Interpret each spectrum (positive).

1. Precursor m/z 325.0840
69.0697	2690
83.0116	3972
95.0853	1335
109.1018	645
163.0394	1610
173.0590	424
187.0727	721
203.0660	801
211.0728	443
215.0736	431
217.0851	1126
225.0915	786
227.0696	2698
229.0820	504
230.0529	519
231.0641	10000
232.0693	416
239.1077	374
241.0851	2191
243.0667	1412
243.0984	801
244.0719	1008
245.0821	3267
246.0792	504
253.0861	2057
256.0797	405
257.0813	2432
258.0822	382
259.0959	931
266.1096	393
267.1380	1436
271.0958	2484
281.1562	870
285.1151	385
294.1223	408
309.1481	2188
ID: Likely metal adduct ion. tR 14.5 min.

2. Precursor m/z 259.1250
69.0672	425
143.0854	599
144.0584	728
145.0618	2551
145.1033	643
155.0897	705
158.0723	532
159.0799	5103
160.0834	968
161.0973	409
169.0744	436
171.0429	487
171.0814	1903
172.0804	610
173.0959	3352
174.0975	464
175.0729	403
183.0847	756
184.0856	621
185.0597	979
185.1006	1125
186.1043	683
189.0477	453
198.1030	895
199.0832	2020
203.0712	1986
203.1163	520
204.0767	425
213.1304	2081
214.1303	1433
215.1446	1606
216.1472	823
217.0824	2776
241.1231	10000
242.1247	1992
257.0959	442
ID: Probably not a sample metabolite as such: calcium adduct ion, CaC11H23O4+. tR 16.1 min.

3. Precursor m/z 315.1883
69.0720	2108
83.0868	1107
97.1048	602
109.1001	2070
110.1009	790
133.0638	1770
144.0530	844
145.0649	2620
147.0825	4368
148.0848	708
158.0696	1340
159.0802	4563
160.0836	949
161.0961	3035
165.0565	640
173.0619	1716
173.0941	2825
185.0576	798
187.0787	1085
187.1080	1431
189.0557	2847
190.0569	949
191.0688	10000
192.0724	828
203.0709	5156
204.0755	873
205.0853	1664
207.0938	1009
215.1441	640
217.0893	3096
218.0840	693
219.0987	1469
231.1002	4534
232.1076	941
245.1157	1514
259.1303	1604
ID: Probably not a sample metabolite as such: calcium adduct ion, CaC15H31O4+. tR 18.2 min.

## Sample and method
Source: Eremophila mitchellii
MS platform: micrOTOF-Q II
Preparation in this study: Leaf material extracted (weight normalised), 50% acetonitrile extract, LC-MS/MS on micrOTOF-Q II, used for feature-based molecular networking.
Setting: widespread
Phylogenetic clade: h
Material: leaf extract
Data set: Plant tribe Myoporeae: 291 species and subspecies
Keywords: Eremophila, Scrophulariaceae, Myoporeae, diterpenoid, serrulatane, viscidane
